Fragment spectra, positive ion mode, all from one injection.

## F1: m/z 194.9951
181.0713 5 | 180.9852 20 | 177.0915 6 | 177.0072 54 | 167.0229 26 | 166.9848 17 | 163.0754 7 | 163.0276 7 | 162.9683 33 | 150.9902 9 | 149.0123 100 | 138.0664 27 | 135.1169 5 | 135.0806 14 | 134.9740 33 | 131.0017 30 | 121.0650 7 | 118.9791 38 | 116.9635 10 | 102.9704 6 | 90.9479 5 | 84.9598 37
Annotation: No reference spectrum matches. No confident formula. Neutral losses: CH4O to 162.9683, C2H4O2 to 134.9740. RT = 100 s

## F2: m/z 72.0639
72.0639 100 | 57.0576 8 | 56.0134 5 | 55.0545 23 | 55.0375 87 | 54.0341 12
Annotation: The ion is C3H7N2+. What was isolated is the M+1 isotope of that ion. RT = 153 s

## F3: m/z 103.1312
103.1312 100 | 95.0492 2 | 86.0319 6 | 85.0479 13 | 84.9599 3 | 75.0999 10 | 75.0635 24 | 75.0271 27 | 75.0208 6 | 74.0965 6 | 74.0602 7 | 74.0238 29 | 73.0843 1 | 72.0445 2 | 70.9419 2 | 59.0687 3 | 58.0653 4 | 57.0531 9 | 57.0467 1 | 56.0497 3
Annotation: The ion is C6H16N+. What was isolated is the M+1 isotope of that ion. RT = 153 s

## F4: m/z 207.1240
207.1243 100 C10H15N4O+ (precursor) | 192.1006 5 | 189.1640 4 | 189.1279 4 | 180.1133 20 C9H14N3O+ | 165.0902 6 | 163.0868 4 C9H11N2O+ | 161.1329 4 | 153.0899 69 C7H11N3O+• | 147.1171 4 | 138.0664 10 C6H8N3O+ | 137.0711 9 C7H9N2O+ | 133.1014 4 | 126.0788 3 | 113.0711 12 C5H9N2O+ | 110.0602 12 C6H8NO+ | 99.0555 29 C4H7N2O+
Annotation: Likely formula C10H14N4O ([M+H]+, ion C10H15N4O+). This scan alone may not settle the call. Estimated probability 0.77. RT = 163 s

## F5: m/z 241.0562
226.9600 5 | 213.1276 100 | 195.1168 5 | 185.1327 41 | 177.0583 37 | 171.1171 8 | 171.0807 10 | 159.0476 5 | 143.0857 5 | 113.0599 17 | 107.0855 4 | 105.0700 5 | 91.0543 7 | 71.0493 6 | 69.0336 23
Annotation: Probably not a sample metabolite as such: calcium adduct ion, CaC10H17O2S+. Estimated probability 0.54. RT = 175 s

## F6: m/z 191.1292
191.1293 100 C10H15N4+ (precursor) | 164.1185 10 C9H14N3+ | 161.1326 3 | 147.0105 3 | 145.1015 3 | 145.0397 2 | 137.0950 2 | 136.9534 6 | 135.1171 5 | 131.0857 3 | 121.1013 5 | 121.0762 38 C7H9N2+ | 118.9429 3 | 117.0699 3 | 111.0919 15 C6H11N2+ | 107.0856 3 C8H11+ | 97.0762 3 C5H9N2+ | 95.0604 5 C5H7N2+ | 94.0653 14 C6H8N+ | 90.9478 3 | 87.0999 3 | 86.0965 2 C5H12N+
Annotation: Tentative composition C10H15N4+. Estimated probability 0.78. RT = 183 s

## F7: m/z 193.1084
193.1090 100 C9H13N4O+ (precursor) | 175.0982 85 C9H11N4+ | 164.9849 26 | 151.0981 77 C7H11N4+ | 148.9900 6 | 147.1172 6 | 133.1015 5 | 95.0858 4 C7H11+
Annotation: Likely formula C9H12N4O ([M+H]+, ion C9H13N4O+). Estimated probability 0.77. RT = 197 s

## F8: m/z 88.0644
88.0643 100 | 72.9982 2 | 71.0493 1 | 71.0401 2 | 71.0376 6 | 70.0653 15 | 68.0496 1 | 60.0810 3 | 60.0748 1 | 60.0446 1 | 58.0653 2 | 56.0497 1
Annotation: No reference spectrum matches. No confident formula. Neutral losses: NH3 to 71.0376. Low-mass fragments fit 60.0446 C2H6NO+, 58.0653 C3H8N+, 56.0497 C3H6N+. RT = 205 s

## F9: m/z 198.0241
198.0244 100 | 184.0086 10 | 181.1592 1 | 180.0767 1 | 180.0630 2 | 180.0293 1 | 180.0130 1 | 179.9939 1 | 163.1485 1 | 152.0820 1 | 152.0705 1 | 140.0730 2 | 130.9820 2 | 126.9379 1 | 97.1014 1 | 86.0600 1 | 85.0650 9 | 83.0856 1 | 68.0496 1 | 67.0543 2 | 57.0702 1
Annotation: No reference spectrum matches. No confident formula. Low-mass fragments fit 68.0496 C4H6N+. RT = 207 s

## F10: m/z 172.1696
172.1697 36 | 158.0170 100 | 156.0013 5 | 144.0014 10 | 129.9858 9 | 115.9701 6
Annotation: Tentative composition C10H22NO+. Much of the strong signal is not assigned to this ion. RT = 228 s

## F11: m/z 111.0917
111.0918 100 C6H11N2+ (precursor) | 97.0077 2 | 93.0701 4 | 91.0542 1 | 83.0855 1 | 83.0605 7 C4H7N2+ | 83.0492 3 | 81.0699 1 | 78.9945 24 | 70.0653 13 C4H8N+ | 69.0700 2 C5H9+ | 69.0449 7 C3H5N2+ | 68.0495 1 C4H6N+ | 67.0543 1 C5H7+ | 56.0496 1 C3H6N+ | 55.0545 5 C4H7+ | 55.0181 2
Annotation: The ion is C6H11N2+. Estimated probability 1.00. RT = 230 s

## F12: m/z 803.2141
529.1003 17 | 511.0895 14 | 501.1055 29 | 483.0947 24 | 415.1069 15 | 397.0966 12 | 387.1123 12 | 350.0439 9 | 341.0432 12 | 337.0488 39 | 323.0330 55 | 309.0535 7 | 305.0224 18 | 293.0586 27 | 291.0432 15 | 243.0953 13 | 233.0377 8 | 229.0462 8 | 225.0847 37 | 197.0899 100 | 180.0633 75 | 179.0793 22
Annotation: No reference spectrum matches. No confident formula. RT = 248 s

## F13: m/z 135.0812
135.0808 98 C9H11O+ (precursor) | 119.0858 6 | 117.0699 5 C9H9+ | 109.0650 4 C7H9O+ | 107.0857 43 C8H11+ | 107.0493 24 C7H7O+ | 105.0700 7 C8H9+ | 95.0494 7 C6H7O+ | 93.0701 24 C7H9+ | 91.0544 11 C7H7+ | 89.0760 100 | 88.0698 12 | 79.0544 27 C6H7+
Annotation: The ion is C9H11O+. Estimated probability 0.93. RT = 263 s

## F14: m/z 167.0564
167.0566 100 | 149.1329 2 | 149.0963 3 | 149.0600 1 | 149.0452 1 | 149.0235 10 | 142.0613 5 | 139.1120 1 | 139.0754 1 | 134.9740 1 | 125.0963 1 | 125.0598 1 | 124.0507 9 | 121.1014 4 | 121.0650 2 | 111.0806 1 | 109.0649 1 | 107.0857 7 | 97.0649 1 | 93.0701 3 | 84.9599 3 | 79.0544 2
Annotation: Likely formula C6H6N4O2 ([M+H]+, ion C6H7N4O2+). RT = 272 s

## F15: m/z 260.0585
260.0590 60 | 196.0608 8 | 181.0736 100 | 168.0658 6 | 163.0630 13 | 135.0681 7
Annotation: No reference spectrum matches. Ranked ion formulas (unconfirmed): C10H14NO5S+ 0.88. If right, neutral C10H13NO5S, [M+H]+. Assuming C10H14NO5S+: main product ions: 196.0608 C9H10NO4+, 168.0658 C8H10NO3+. RT = 323 s

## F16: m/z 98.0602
98.0602 82 C5H8NO+ (precursor) | 71.0686 100 | 70.0653 81 C4H8N+ | 69.0336 21 C4H5O+ | 68.0496 5 C4H6N+ | 56.0497 7 C3H6N+ | 55.0545 4 C4H7+ | 55.0181 7 C3H3O+
Annotation: The ion is C5H8NO+. Estimated probability 1.00. RT = 334 s

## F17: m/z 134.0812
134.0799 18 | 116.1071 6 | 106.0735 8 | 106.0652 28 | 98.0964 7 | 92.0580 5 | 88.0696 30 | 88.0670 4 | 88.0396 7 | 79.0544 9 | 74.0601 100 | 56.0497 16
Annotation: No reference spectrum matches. No confident formula. Neutral losses: C2H4O2 to 74.0601. Low-mass fragments fit 88.0396 C3H6NO2+, 74.0601 C3H8NO+, 56.0497 C3H6N+. RT = 342 s

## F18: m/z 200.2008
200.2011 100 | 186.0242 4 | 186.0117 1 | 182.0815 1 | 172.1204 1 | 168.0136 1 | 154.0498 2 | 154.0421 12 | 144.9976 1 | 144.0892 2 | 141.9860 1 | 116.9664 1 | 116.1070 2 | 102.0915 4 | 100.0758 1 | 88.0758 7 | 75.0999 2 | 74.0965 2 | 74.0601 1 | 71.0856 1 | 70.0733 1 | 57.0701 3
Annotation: Likely formula C12H25NO ([M+H]+, ion C12H26NO+). RT = 351 s

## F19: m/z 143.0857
143.0858 100 C11H11+ (precursor) | 141.0700 3 | 128.9867 12 | 128.0623 51 C10H8+• | 116.9663 3 | 115.0544 3 C9H7+ | 97.1013 2 | 55.0546 2 C4H7+
Annotation: Tentative composition C11H11+. This spectrum alone may not be enough to confirm it. Estimated probability 0.81. RT = 381 s

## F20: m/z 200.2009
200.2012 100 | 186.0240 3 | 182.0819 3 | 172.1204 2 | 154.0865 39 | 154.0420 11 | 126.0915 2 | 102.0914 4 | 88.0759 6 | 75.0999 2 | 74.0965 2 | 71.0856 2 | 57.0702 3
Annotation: Likely formula C12H25NO ([M+H]+, ion C12H26NO+). RT = 392 s

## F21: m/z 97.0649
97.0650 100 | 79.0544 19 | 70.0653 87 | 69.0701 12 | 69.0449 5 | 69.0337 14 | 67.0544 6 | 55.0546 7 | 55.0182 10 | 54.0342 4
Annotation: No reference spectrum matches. No confident formula. Neutral losses: H2O to 79.0544, CO to 69.0701, C2H4 to 69.0337, C3H6 to 55.0182. Low-mass fragments fit 79.0544 C6H7+, 69.0701 C5H9+, 69.0449 C3H5N2+, 69.0337 C4H5O+, 67.0544 C5H7+, 55.0546 C4H7+, 55.0182 C3H3O+. RT = 416 s

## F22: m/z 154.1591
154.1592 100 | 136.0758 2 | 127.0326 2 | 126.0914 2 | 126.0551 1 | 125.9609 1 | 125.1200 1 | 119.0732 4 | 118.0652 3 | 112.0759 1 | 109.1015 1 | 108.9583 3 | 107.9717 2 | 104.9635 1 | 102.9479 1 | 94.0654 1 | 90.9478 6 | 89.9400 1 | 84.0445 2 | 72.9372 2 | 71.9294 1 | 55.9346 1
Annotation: Tentative composition C10H20N+. RT = 418 s

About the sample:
Acquired on: Q Exactive HF
Method: LC-HRMS Q Exactive HF, positive mode
Material: river surface water
Setting: river, Luxembourg monitoring
Extract: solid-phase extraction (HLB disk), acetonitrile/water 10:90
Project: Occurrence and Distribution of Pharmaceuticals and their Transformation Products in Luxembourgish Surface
